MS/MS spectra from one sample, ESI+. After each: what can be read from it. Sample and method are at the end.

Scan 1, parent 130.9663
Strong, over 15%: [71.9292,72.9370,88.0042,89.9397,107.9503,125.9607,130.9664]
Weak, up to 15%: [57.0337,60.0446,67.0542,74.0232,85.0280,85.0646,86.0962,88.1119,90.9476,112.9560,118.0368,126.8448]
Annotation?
Reads as inorganic or metal-containing ion. Estimated probability 0.80. Eluted at 110 s.

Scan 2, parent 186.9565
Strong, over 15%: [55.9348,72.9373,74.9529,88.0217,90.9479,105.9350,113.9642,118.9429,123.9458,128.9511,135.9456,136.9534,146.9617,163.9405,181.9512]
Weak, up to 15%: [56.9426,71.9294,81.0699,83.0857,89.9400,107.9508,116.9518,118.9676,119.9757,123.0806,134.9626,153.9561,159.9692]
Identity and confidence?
Reads as inorganic or metal-containing ion. Estimated probability 0.80. Eluted at 109 s.

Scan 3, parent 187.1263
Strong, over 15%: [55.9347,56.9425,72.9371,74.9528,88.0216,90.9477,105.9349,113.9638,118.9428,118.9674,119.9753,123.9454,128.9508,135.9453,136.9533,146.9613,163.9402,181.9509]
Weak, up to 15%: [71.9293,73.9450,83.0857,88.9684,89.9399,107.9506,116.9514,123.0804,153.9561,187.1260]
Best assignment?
Reads as inorganic or metal-containing ion. This scan alone may not settle the call. Estimated probability 0.78. Eluted at 113 s.

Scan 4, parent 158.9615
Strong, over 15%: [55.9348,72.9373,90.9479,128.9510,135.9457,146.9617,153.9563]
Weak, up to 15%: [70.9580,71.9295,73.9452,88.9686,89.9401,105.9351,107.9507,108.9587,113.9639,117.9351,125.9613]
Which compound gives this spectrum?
Reads as inorganic or metal-containing ion. Estimated probability 0.80. Eluted at 109 s.

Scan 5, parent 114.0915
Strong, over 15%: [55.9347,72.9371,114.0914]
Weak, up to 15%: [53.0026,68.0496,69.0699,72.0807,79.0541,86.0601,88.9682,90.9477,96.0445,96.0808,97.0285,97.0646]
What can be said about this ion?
Fragments: 79.0541 C6H7+, 69.0699 C5H9+. Ion C6H12NO+, likely [M+H]+ of C6H11NO; structure open. Eluted at 109 s.

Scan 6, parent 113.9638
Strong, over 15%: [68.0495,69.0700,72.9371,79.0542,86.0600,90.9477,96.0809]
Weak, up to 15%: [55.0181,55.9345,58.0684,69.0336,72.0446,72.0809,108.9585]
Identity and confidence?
Probably not a sample metabolite as such: iron adduct ion, FeC2H4NO+. Estimated probability 0.97. Eluted at 112 s.

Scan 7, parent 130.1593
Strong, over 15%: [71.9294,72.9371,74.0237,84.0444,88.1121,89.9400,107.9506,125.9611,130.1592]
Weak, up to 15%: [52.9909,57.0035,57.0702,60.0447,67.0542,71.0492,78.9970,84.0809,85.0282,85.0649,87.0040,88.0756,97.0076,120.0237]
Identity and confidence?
Main product ions: 88.1121 C5H14N+, 57.0702 C4H9+. Ion formula C8H20N+; adduct and structure open. Some main peaks are unassigned, so the spectrum may be mixed. Eluted at 113 s.

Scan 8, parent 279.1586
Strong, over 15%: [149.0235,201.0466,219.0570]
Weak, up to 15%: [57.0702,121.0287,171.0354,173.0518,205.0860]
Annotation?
Tentatively Dibutyl phthalate, CCCCOC(=O)c1ccccc1C(=O)OCCCC or a related isomer (C16H22O4, [M+H]+). This scan alone may not settle the call. Estimated probability 0.51. Eluted at 111 s.
Possible structures for C16H22O4 [M+H]+ (probability): 0.51 Dibutyl phthalate, CCCCOC(=O)c1ccccc1C(=O)OCCCC; 0.08 Diisobutyl phthalate, CC(C)COC(=O)c1ccccc1C(=O)OCC(C)C; 0.04 Dibutyl terephthalate, CCCCOC(=O)c1ccc(C(=O)OCCCC)cc1; 0.04 di-sec-butyl phthalate, CCC(C)OC(=O)c1ccccc1C(=O)OC(C)CC; 0.33 other

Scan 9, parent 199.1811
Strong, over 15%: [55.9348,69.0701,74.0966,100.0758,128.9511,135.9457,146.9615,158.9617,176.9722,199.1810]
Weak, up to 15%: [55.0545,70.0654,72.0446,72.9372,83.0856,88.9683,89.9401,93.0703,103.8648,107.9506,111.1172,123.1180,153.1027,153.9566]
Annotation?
Peaks explained: 111.1172 C8H15+, 100.0758 C5H10NO+, 83.0856 C6H11+, 74.0966 C4H12N+, 69.0701 C5H9+, 55.0545 C4H7+. Ion C11H23N2O+, likely [M+H]+ of C11H22N2O; structure open. Estimated probability 0.89. Eluted at 110 s.
Possible structures for C11H22N2O [M+H]+ (probability): 0.45 3-cyclohexyl-1,1-diethylurea, CCN(CC)C(=O)NC1CCCCC1; 0.55 other

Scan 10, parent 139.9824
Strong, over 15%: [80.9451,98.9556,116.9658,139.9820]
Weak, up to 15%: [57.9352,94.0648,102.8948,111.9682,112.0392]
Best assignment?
Reads as inorganic or metal-containing ion. Estimated probability 0.80. Eluted at 112 s.

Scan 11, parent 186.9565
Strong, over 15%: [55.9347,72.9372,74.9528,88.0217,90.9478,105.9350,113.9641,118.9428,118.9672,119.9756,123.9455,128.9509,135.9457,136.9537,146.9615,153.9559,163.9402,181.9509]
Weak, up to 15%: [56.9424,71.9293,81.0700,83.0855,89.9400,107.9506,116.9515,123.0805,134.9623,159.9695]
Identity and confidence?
Reads as inorganic or metal-containing ion. Estimated probability 0.80. Eluted at 113 s.

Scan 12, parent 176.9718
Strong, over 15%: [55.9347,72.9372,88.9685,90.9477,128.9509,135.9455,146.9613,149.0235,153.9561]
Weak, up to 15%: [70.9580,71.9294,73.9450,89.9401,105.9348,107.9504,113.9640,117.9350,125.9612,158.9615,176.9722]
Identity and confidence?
Reads as inorganic or metal-containing ion. Estimated probability 0.80. Eluted at 111 s.

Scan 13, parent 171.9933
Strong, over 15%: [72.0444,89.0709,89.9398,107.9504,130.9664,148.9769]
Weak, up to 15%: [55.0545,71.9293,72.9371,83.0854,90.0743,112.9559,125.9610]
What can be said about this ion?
Reads as inorganic or metal-containing ion. Estimated probability 0.80. Eluted at 114 s.

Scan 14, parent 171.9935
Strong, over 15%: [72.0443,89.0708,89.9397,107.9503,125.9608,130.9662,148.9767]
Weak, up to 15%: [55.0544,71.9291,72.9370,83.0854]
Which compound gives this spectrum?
Reads as inorganic or metal-containing ion. Estimated probability 0.80. Eluted at 110 s.

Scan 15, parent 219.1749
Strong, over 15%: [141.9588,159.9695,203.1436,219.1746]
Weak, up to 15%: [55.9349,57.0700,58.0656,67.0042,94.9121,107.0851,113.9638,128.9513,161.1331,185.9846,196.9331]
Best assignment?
Ion formula C15H23O+; adduct and structure open. This scan alone may not settle the call. Eluted at 110 s.

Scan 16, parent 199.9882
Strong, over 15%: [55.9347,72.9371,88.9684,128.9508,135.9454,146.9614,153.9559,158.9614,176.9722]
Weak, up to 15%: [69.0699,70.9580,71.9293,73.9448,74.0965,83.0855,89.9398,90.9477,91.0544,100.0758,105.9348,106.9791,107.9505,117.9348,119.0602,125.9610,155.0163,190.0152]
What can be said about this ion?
Reads as inorganic or metal-containing ion. Estimated probability 0.80. Eluted at 112 s.

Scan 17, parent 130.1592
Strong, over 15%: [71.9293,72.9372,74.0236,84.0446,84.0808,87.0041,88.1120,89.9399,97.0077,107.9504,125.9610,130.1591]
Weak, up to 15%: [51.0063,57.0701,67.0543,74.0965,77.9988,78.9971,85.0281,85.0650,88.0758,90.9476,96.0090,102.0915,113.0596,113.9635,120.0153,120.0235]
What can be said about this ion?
Fragment formulas: 88.1120 C5H14N+, 74.0965 C4H12N+, 57.0701 C4H9+. Ion formula C8H20N+; adduct and structure open. Some main peaks are unassigned, so the spectrum may be mixed. Eluted at 109 s.

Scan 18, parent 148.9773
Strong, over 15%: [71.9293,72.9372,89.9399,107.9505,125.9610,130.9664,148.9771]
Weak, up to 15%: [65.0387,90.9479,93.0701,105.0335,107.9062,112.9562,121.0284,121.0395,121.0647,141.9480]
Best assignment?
Reads as inorganic or metal-containing ion. Estimated probability 0.80. Eluted at 112 s.

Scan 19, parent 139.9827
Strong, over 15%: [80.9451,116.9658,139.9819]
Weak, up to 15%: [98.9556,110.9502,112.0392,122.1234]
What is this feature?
Reads as inorganic or metal-containing ion. Estimated probability 0.80. Eluted at 109 s.

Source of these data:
MS platform: Q Exactive
Sample metadata: run type: blank
Data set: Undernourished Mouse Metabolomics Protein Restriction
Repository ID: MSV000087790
